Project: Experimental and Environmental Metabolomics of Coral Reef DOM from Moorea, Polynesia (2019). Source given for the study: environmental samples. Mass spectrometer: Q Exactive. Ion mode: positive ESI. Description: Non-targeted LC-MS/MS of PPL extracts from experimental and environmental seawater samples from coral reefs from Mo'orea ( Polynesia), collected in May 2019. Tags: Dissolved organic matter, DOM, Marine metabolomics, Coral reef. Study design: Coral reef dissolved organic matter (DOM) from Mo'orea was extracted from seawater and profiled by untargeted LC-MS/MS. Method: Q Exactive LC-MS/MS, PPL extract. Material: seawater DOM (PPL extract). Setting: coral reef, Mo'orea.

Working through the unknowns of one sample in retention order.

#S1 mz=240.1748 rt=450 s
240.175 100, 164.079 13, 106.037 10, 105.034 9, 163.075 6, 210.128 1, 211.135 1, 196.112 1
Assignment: Ion formula probably C17H22N+. Another ion of the same compound would help confirm this.

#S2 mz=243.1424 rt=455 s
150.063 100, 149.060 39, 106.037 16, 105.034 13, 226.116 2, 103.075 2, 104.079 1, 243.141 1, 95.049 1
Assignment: Ion formula probably C12H20NO4+. What was isolated is the M+1 isotope of that ion.

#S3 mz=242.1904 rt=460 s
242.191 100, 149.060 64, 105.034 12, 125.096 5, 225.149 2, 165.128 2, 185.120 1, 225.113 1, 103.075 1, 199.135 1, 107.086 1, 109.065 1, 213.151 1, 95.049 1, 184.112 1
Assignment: Ion formula probably C17H24N+. A better scan would help confirm this.

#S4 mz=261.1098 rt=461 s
261.111 100 = C13H18NaO4+ (precursor), 179.107 6 = C11H15O2+ (C2H3NaO2 lost), 133.101 5 = C10H13+, 201.127 5, 243.138 5, 201.091 5 = C13H13O2+ (H5NaO2 lost), 243.101 4, 119.086 4 = C9H11+, 215.143 4, 85.065 4 = C5H9O+, 173.132 4, 95.049 4 = C6H7O+, 145.101 4 = C11H13+, 215.107 3, 157.101 3 = C12H13+, 173.096 3 = C12H13O+ (CH5NaO3 lost), 187.112 3 = C13H15O+ (H3NaO3 lost), 99.044 3 = C5H7O2+, 159.117 3 = C12H15+, 161.096 3 = C11H13O+, 159.081 3 = C11H11O+, 127.076 3 = C7H11O2+, 123.044 3 = C7H7O2+, 212.137 3, 243.177 2, 81.070 2 = C6H9+, 131.086 2 = C10H11+, 91.054 2 = C7H7+
Assignment: Ion C13H18NaO4+, likely [M+Na]+ of C13H18O4; structure open. Estimated probability 0.88.

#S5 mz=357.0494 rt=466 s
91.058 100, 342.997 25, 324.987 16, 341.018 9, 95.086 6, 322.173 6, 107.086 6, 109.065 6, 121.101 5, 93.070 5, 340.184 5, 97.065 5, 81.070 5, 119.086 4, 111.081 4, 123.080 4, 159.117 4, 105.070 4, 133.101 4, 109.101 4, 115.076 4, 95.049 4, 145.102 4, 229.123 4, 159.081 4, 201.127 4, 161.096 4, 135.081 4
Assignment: Candidate ion formulas, none certain: C15H18ClN2O2S2+ 0.75. If right, neutral C15H17ClN2O2S2, [M+H]+. Under C15H18ClN2O2S2+: peaks explained: 341.018 C14H14ClN2O2S2+, 229.123 C15H17O2+, 159.117 C12H15+, 159.081 C11H11O+, 145.102 C11H13+, 133.101 C10H13+, 123.080 C8H11O+, 121.101 C9H13+, 119.086 C9H11+, 115.076 C6H11O2+, 111.081 C7H11O+, 109.101 C8H13+, 109.065 C7H9O+, 107.086 C8H11+, 105.070 C8H9+, 97.065 C6H9O+, 95.086 C7H11+, 95.049 C6H7O+, 93.070 C7H9+, 91.058 C4H11S+, 81.070 C6H9+. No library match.

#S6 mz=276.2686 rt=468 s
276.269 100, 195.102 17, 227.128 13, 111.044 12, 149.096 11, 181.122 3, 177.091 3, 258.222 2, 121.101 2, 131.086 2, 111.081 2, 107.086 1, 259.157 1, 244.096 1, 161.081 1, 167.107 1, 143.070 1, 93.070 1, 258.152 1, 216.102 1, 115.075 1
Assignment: Ion formula probably C19H34N+. A better scan would help confirm this.

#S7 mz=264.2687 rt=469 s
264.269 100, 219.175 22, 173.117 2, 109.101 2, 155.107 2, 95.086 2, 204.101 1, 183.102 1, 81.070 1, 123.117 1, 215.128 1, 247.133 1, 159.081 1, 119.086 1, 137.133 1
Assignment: The ion is C18H34N+. A better scan would help confirm this.

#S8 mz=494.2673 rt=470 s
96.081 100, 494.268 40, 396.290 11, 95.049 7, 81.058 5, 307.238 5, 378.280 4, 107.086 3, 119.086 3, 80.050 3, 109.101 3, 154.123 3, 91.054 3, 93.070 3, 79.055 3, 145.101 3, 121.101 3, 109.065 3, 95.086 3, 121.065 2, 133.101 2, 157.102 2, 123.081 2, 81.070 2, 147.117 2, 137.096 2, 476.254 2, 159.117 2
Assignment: Mass differences fit H3PO4 to 396.290. Small ions: 96.081 C6H10N+, 95.049 C6H7O+. No confident formula. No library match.

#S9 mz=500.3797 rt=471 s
117.091 100 = C6H13O2+, 175.133 46 = C9H19O3+, 233.175 16 = C12H25O4+, 115.076 11 = C6H11O2+, 483.352 8 = C24H51O9+ (NH3 lost), 99.081 5 = C6H11O+, 251.186 4 = C12H27O5+, 291.217 4, 309.226 4, 97.065 3, 123.081 3, 99.044 3, 119.086 3, 101.096 3, 109.065 3, 95.086 3, 81.070 3, 91.054 3, 89.060 3, 95.049 3, 433.186 3, 135.081 2, 107.086 2, 181.086 2, 109.101 2, 93.070 2, 151.075 2, 139.076 2
Assignment: Likely PPG (8), CC(O)COC(C)COC(C)COC(C)COC(C)COC(C)COC(C)COC(C)CO (C24H50O9, [M+NH4]+). Estimated probability 0.75.
Chance of each structure for C24H50O9 [M+NH4]+: PPG (8), CC(O)COC(C)COC(C)COC(C)COC(C)COC(C)COC(C)COC(C)CO 0.75; OCCCOCCCOCCCOCCCOCCCOCCCOCCCOCCCO 0.05; CC(O)COC(C)COC(C)COC(C)COCC(C)OCC(C)OCC(C)OCC(C)O 0.04; other 0.16

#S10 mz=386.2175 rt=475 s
224.165 100 = C13H22NO2+, 206.154 61 = C13H20NO+, 193.142 31, 194.145 29, 192.138 14 = C12H18NO+, 294.170 12 = C16H24NO4+ (C3H8O3 lost), 195.148 11, 164.107 10 = C10H14NO+, 120.053 9, 119.049 8 = C8H7O+, 121.056 5, 103.039 5 = C4H7O3+, 351.180 3, 337.164 2, 319.154 2, 262.144 2, 273.149 2, 291.159 2, 178.123 2, 123.081 2, 337.127 2, 109.065 2, 152.107 2, 369.195 2, 107.086 2, 91.054 2, 305.173 1, 119.086 1
Assignment: Ion C19H32NO7+, likely [M+H]+ of C19H31NO7; structure open. A better scan would help confirm this. Estimated probability 0.83.

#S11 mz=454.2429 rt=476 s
419.211 100, 359.186 63 = C21H27O5+ (C2H9NO3 lost), 373.202 62 = C22H29O5+ (CH7NO3 lost), 192.138 60 = C12H18NO+, 405.198 57, 99.044 52 = C5H7O2+, 341.175 51 = C21H25O4+, 401.194 50, 107.086 45 = C8H11+, 387.183 43, 121.101 42 = C9H13+, 145.101 41 = C11H13+, 109.065 40 = C7H9O+, 405.153 40, 437.168 38, 149.096 38 = C10H13O+, 95.086 37 = C7H11+, 119.086 37 = C9H11+, 419.166 37, 95.049 36 = C6H7O+, 437.220 36, 359.148 36 = C20H23O6+ (C3H13NO2 lost), 81.070 36 = C6H9+, 327.159 33 = C20H23O4+, 135.081 33 = C9H11O+, 191.107 33 = C12H15O2+, 285.149 32, 299.165 32
Assignment: The ion is C23H36NO8+. Estimated probability 1.00.

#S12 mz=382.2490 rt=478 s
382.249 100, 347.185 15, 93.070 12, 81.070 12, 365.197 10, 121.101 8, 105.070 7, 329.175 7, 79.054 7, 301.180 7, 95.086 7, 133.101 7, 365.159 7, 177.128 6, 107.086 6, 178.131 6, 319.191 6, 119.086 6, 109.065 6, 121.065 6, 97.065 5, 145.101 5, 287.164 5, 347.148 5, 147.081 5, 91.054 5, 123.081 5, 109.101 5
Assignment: Small ions: 145.101 C11H13+, 133.101 C10H13+, 123.081 C8H11O+, 121.101 C9H13+, 121.065 C8H9O+, 119.086 C9H11+, 109.101 C8H13+, 109.065 C7H9O+, 107.086 C8H11+, 105.070 C8H9+, 97.065 C6H9O+, 95.086 C7H11+, 93.070 C7H9+, 91.054 C7H7+, 81.070 C6H9+, 79.054 C6H7+. Often a marker: 91.054 (benzyl or tropylium); isomers are possible. No confident formula. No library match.

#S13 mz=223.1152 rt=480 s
223.115 100 = C13H19OS+ (precursor), 177.073 56 = C11H13S+ (C2H6O lost), 149.042 13 = C9H9S+ (C4H10O lost), 176.066 13 = C11H12S+•, 163.058 12 = C10H11S+ (C3H8O lost), 172.125 10 = C13H16+•, 109.101 8 = C8H13+, 205.105 7 = C13H17S+ (H2O lost), 206.113 7 = C13H18S+•, 163.112 5 = C11H15O+ (C2H4S lost), 162.050 5, 190.081 4, 173.133 4 = C13H17+ (H2OS lost), 145.101 3 = C11H13+ (C2H6OS lost), 165.074 3 = C10H13S+ (C3H6O lost), 107.086 3 = C8H11+, 149.096 3 = C10H13O+ (C3H6S lost), 191.106 3, 205.123 3, 119.086 3 = C9H11+, 121.101 2 = C9H13+, 161.042 2, 177.127 2, 135.117 2, 105.070 2, 159.117 2, 131.086 2, 163.075 2
Assignment: Ion C13H19OS+, likely [M+H]+ of C13H18OS; structure open. Estimated probability 0.82.

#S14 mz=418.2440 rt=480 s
224.165 100 = C13H22NO2+, 206.154 43 = C13H20NO+, 238.180 14 = C14H24NO2+, 294.170 11, 326.197 6 = C17H28NO5+ (C3H8O3 lost), 164.107 5 = C10H14NO+, 195.138 5 = C12H19O2+, 103.039 5 = C4H7O3+, 192.138 5 = C12H18NO+, 201.112 5 = C10H17O4+, 129.055 3, 111.044 2, 227.146 2, 256.191 2, 107.086 2, 183.102 2, 123.081 2, 147.065 2, 95.086 2, 97.065 1, 101.060 1, 121.101 1, 262.144 1, 109.065 1, 401.200 1, 383.185 1, 145.101 1, 178.123 1
Assignment: Ion formula probably C20H36NO8+. Estimated probability 0.74.

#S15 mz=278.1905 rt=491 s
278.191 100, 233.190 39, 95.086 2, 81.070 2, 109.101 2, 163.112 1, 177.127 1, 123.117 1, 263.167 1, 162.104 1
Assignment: The ion is C20H24N+. A better scan would help confirm this.

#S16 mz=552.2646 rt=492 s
155.070 100 = C8H11O3+, 87.044 38 = C4H7O2+, 259.118 29 = C12H19O6+, 173.081 24 = C8H13O4+, 191.092 13 = C8H15O5+, 345.155 12 = C16H25O8+, 277.128 11 = C12H21O7+, 241.107 11 = C12H17O5+, 363.165 7 = C16H27O9+, 105.055 7 = C4H9O3+, 89.060 4, 99.044 3, 133.086 2, 91.054 2, 431.191 2, 95.086 2, 107.086 2, 121.101 2, 119.086 2, 135.080 2, 449.200 2, 161.097 2, 95.049 2, 109.065 2, 81.070 2, 109.101 2, 105.070 2, 517.234 2
Assignment: Likely CC(O)CC(=O)OC(C)CC(=O)OC(C)CC(=O)OC(C)CC(=O)OC(C)CC(=O)OC(C)CC(=O)O (C24H38O13, [M+NH4]+). Estimated probability 0.75.
Chance of each structure for C24H38O13 [M+NH4]+: CC(O)CC(=O)OC(C)CC(=O)OC(C)CC(=O)OC(C)CC(=O)OC(C)CC(=O)OC(C)CC(=O)O 0.75; other 0.25

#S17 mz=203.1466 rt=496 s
203.147 100 = C11H23OS+ (precursor), 97.101 19 = C7H13+, 77.006 18 = C2H5OS+, 83.086 13 = C6H11+, 91.021 8 = C3H7OS+, 95.086 5 = C7H11+, 119.053 5 = C5H11OS+ (C6H12 lost), 105.037 4 = C4H9OS+ (C7H14 lost), 85.101 4 = C6H13+, 81.070 3 = C6H9+, 111.117 3 = C8H15+ (C3H8OS lost), 115.058 3 = C6H11S+ (C5H12O lost), 101.042 3 = C5H9S+, 133.068 3 = C6H13OS+ (C5H10 lost), 109.101 2 = C8H13+ (C3H10OS lost), 87.026 2 = C4H7S+, 129.073 1 = C7H13S+ (C4H10O lost), 147.084 1 = C7H15OS+ (C4H8 lost), 161.097 1, 157.101 1, 175.112 1, 143.086 1, 185.096 1, 185.135 1, 133.101 1, 147.117 1, 119.086 1, 143.107 1
Assignment: Ion C11H23OS+, likely [M+H]+ of C11H22OS; structure open. Estimated probability 0.73.

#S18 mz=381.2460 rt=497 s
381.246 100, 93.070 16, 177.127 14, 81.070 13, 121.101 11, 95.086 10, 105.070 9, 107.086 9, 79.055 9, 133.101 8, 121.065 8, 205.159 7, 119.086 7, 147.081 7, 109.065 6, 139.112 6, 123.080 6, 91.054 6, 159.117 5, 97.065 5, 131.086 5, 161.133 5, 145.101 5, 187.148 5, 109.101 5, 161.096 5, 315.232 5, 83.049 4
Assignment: Candidate ion formulas, none certain: C22H37O3S+ 0.53. Under C22H37O3S+: fragment formulas: 315.232 C21H31O2+, 205.159 C14H21O+, 187.148 C14H19+, 177.127 C12H17O+, 161.133 C12H17+, 161.096 C11H13O+, 159.117 C12H15+, 147.081 C10H11O+, 145.101 C11H13+, 139.112 C9H15O+, 133.101 C10H13+, 131.086 C10H11+, 123.080 C8H11O+, 121.101 C9H13+, 121.065 C8H9O+, 119.086 C9H11+, 109.101 C8H13+, 109.065 C7H9O+, 107.086 C8H11+, 105.070 C8H9+, 97.065 C6H9O+, 95.086 C7H11+, 93.070 C7H9+, 91.054 C7H7+, 83.049 C5H7O+, 81.070 C6H9+, 79.055 C6H7+. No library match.

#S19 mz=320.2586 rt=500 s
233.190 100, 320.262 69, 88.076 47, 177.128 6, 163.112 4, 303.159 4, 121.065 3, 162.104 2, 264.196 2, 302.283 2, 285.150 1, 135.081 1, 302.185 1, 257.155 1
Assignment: Candidate ion formulas, none certain: C20H34NO2+ 0.89. If right, neutral C20H33NO2, [M+H]+. Under C20H34NO2+: main product ions: 233.190 C16H25O+, 177.128 C12H17O+, 163.112 C11H15O+, 88.076 C4H10NO+. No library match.
